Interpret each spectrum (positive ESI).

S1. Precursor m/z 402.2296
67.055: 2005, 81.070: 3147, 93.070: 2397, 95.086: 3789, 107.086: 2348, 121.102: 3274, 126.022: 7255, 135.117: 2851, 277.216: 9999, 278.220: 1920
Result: Tentatively the lipid FA 18:3;O amide of taurine (C20H35NO5S, [M+H]+). Eluted at 4.7 min.
Fragment ions: m/z 277.216 C18H29O2+ | m/z 135.117 C10H15+ | m/z 126.022 C2H8NO3S+ | m/z 121.102 C9H13+ | m/z 107.086 C8H11+ | m/z 95.086 C7H11+ | m/z 93.070 C7H9+ | m/z 81.070 C6H9+ | m/z 67.055 C5H7+

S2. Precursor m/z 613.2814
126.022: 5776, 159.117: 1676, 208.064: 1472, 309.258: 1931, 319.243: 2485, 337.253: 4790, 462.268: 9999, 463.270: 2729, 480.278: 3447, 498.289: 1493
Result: Best ion formula, uncertain: C26H49N2O10S2+. Class: Steroids and steroid derivatives. Eluted at 4.7 min.
Fragment ions: m/z 309.258 C23H33+ | m/z 208.064 C7H14NO4S+ | m/z 159.117 C12H15+ | m/z 126.022 C2H8NO3S+

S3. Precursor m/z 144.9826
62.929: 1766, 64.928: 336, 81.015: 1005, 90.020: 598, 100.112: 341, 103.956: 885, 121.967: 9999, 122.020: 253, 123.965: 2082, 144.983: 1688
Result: Reads as inorganic or metal-containing ion. Eluted at 4.8 min.

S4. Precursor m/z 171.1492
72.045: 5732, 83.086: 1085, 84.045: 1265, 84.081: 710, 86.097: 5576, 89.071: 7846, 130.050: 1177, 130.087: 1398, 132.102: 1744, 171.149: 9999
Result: C9H19N2O+; most likely C9H18N2O as [M+H]+. No structure assigned. Eluted at 5.7 min.
Fragment ions: m/z 171.149 precursor | m/z 89.071 C3H9N2O+ (C6H10 lost) | m/z 86.097 C5H12N+ (C4H7NO lost) | m/z 84.081 C5H10N+ (C4H9NO lost) | m/z 84.045 C4H6NO+ (C5H13N lost) | m/z 83.086 C6H11+ (C3H8N2O lost) | m/z 72.045 C3H6NO+ (C6H13N lost)
Chance of each structure for C9H18N2O [M+H]+: 3-Cyclohexyl-1,1-dimethylurea, CN(C)C(=O)NC1CCCCC1 (0.45) | other (0.55)

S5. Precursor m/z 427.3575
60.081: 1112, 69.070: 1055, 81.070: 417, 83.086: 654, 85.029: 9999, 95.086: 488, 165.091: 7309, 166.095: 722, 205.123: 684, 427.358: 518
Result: Best ion formula, uncertain: C29H47O2+. Eluted at 5.9 min.
Fragment ions: m/z 427.358 precursor | m/z 205.123 C13H17O2+ | m/z 165.091 C10H13O2+ | m/z 95.086 C7H11+ | m/z 85.029 C4H5O2+ | m/z 83.086 C6H11+ | m/z 81.070 C6H9+ | m/z 69.070 C5H9+
Chance of each structure for C29H46O2 [M+H]+: CC(C)=CCCC(C)=CCCC(C)CCCC1(C)CCc2c(C)c(O)c(C)c(C)c2O1 (0.45) | other (0.55)

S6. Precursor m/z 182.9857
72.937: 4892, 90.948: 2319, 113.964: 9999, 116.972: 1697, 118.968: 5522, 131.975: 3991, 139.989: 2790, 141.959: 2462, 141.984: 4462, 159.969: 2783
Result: Reads as inorganic or metal-containing ion. Eluted at 5.7 min.

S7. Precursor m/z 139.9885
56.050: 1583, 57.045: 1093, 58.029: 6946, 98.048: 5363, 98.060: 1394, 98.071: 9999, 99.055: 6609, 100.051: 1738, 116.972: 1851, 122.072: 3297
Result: Unknown. Eluted at 5.9 min.

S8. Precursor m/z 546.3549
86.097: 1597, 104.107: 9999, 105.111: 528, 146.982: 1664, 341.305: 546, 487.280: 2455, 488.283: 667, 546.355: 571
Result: C26H54NNaO7P+; most likely C26H54NO7P as [M+Na]+. No structure assigned. Eluted at 5.4 min.
Fragment ions: m/z 546.355 precursor | m/z 487.280 C23H45NaO7P+ (C3H9N lost) | m/z 341.305 C21H41O3+ | m/z 146.982 C2H5NaO4P+ | m/z 104.107 C5H14NO+ | m/z 86.097 C5H12N+

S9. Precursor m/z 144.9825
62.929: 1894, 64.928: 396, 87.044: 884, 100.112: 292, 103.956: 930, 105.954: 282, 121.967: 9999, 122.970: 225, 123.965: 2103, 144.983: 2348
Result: Reads as inorganic or metal-containing ion. Eluted at 5.9 min.

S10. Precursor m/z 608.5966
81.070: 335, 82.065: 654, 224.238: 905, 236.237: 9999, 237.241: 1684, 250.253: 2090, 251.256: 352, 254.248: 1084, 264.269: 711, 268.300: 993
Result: C39H78NO3+; most likely C39H77NO3 as [M+H]+. No structure assigned. Eluted at 5.7 min.
Fragment ions: m/z 268.300 C18H38N+ | m/z 264.269 C18H34N+ | m/z 254.248 C16H32NO+ | m/z 250.253 C17H32N+ | m/z 236.237 C16H30N+ | m/z 224.238 C15H30N+ | m/z 82.065 C5H8N+

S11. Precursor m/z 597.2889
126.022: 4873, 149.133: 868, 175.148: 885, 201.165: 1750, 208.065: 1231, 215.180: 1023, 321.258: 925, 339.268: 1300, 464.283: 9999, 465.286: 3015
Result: Composition C26H49N2O9S2+; not identified further. Eluted at 4.7 min.

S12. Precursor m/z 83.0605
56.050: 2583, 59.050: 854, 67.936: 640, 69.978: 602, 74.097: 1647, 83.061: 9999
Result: C4H7N2+; most likely C4H6N2 as [M+H]+. No structure assigned. Eluted at 5.4 min.

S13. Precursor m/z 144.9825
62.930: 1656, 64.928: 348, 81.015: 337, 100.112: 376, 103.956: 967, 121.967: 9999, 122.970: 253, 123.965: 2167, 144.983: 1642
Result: Reads as inorganic or metal-containing ion. Eluted at 5.0 min.

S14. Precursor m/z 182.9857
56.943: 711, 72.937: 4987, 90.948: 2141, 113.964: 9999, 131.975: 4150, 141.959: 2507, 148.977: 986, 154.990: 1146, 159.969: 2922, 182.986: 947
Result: Reads as inorganic or metal-containing ion. Eluted at 4.8 min.

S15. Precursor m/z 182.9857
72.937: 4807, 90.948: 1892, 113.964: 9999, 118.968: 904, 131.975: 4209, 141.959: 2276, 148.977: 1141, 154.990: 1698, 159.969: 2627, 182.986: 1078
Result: Reads as inorganic or metal-containing ion. Eluted at 5.2 min.

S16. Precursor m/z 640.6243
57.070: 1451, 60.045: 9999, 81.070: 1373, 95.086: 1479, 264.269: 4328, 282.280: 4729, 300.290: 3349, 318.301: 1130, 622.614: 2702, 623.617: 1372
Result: Tentatively the lipid Cer 40:0;O3 (C40H81NO4, [M+H]+). Eluted at 5.8 min.
Fragment ions: m/z 622.614 C40H80NO3+ (H2O lost) | m/z 318.301 C18H40NO3+ | m/z 300.290 C18H38NO2+ | m/z 282.280 C18H36NO+ | m/z 264.269 C18H34N+ | m/z 95.086 C7H11+ | m/z 81.070 C6H9+ | m/z 60.045 C2H6NO+ | m/z 57.070 C4H9+

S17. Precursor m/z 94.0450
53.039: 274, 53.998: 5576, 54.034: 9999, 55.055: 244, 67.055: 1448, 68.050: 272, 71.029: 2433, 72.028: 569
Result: Unknown. Eluted at 4.8 min.

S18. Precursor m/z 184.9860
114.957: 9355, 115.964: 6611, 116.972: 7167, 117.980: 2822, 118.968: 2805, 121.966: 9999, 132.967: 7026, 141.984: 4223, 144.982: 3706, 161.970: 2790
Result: Reads as inorganic or metal-containing ion. Eluted at 6.0 min.

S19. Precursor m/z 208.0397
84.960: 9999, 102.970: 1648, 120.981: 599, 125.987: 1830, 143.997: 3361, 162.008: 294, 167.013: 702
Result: Likely calcium adduct ion: CaC7H10N3O2+. Eluted at 4.7 min.

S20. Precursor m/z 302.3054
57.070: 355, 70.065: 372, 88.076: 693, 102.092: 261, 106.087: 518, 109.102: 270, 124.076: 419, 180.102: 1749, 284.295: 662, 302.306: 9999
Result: Composition C18H40NO2+; not identified further. Class: Fatty Acyls. Eluted at 4.9 min.
Fragment ions: m/z 302.306 precursor | m/z 284.295 C18H38NO+ (H2O lost) | m/z 109.102 C8H13+ | m/z 57.070 C4H9+

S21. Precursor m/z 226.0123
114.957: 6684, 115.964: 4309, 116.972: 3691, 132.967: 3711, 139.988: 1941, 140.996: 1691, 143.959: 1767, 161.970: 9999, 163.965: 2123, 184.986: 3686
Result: Reads as inorganic or metal-containing ion. Eluted at 6.0 min.

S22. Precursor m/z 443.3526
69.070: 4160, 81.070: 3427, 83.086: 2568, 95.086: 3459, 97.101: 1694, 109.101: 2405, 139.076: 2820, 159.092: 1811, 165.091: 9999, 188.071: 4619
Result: Composition C29H47O3+; not identified further. Class: Prenol lipids. This scan alone may not settle the call. Eluted at 5.6 min.
Fragment ions: m/z 165.091 C10H13O2+ | m/z 139.076 C8H11O2+ | m/z 109.101 C8H13+ | m/z 97.101 C7H13+ | m/z 95.086 C7H11+ | m/z 83.086 C6H11+ | m/z 81.070 C6H9+ | m/z 69.070 C5H9+

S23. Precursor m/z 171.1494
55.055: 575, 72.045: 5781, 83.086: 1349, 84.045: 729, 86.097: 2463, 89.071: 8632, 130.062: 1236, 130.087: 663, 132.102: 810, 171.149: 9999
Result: C9H19N2O+; most likely C9H18N2O as [M+H]+. No structure assigned. Eluted at 5.9 min.
Fragment ions: m/z 171.149 precursor | m/z 89.071 C3H9N2O+ (C6H10 lost) | m/z 86.097 C5H12N+ (C4H7NO lost) | m/z 84.045 C4H6NO+ (C5H13N lost) | m/z 83.086 C6H11+ (C3H8N2O lost) | m/z 72.045 C3H6NO+ (C6H13N lost) | m/z 55.055 C4H7+
Chance of each structure for C9H18N2O [M+H]+: 3-Cyclohexyl-1,1-dimethylurea, CN(C)C(=O)NC1CCCCC1 (0.45) | other (0.55)

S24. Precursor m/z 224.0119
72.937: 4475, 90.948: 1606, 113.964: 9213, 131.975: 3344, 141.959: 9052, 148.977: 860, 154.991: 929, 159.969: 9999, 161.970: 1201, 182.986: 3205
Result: Reads as inorganic or metal-containing ion. Eluted at 4.8 min.

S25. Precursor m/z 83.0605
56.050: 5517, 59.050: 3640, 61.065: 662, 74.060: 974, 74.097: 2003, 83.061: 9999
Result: Tentatively Fomepizole, Cc1cn[nH]c1 (C4H6N2, [M+H]+). Eluted at 5.1 min.

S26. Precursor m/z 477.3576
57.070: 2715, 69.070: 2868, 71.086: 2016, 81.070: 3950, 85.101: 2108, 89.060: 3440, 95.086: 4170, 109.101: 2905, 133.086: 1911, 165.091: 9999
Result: C29H49O5+; most likely C29H48O5 as [M+H]+. No structure assigned. Eluted at 5.6 min.
Fragment ions: m/z 165.091 C10H13O2+ | m/z 109.101 C8H13+ | m/z 95.086 C7H11+ | m/z 85.101 C6H13+ | m/z 81.070 C6H9+ | m/z 71.086 C5H11+ | m/z 69.070 C5H9+ | m/z 57.070 C4H9+

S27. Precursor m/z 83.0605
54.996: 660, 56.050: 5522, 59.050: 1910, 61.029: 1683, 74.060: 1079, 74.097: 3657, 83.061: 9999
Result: Tentatively Fomepizole, Cc1cn[nH]c1 (C4H6N2, [M+H]+). Eluted at 4.9 min.

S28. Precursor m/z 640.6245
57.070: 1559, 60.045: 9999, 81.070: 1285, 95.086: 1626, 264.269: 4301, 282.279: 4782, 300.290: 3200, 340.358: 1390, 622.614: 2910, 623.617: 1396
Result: Tentatively the lipid Cer 40:0;O3 (C40H81NO4, [M+H]+). Eluted at 5.6 min.
Fragment ions: m/z 622.614 C40H80NO3+ (H2O lost) | m/z 340.358 C22H46NO+ | m/z 300.290 C18H38NO2+ | m/z 282.279 C18H36NO+ | m/z 264.269 C18H34N+ | m/z 95.086 C7H11+ | m/z 81.070 C6H9+ | m/z 60.045 C2H6NO+ | m/z 57.070 C4H9+

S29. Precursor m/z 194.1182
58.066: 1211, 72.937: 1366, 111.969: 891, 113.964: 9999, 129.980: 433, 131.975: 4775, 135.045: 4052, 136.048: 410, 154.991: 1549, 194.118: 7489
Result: Best ion formula, uncertain: C11H16NO2+. This scan alone may not settle the call. Much of the strong signal is not assigned to this ion. Eluted at 4.7 min.

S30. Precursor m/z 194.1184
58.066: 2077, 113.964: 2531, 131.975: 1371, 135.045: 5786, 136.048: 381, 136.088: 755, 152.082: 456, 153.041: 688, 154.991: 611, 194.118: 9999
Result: Tentatively (4-carboxyphenyl)methyl-trimethylazanium, C[N+](C)(C)Cc1ccc(C(=O)O)cc1 (C11H16NO2, [M]+). Eluted at 5.5 min.
Fragment ions: m/z 194.118 precursor | m/z 135.045 C8H7O2+ (C3H9N lost) | m/z 58.066 C3H8N+
Chance of each structure for C11H16NO2 [M]+: (4-carboxyphenyl)methyl-trimethylazanium, C[N+](C)(C)Cc1ccc(C(=O)O)cc1 (0.56) | other (0.44)

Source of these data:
Organism or sample type: Mus musculus
Mass spectrometer: Q-Exactive
Preparation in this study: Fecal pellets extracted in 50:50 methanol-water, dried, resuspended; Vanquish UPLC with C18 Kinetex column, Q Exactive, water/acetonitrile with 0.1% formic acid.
Material: feces
Title: assorted dataset
Accession: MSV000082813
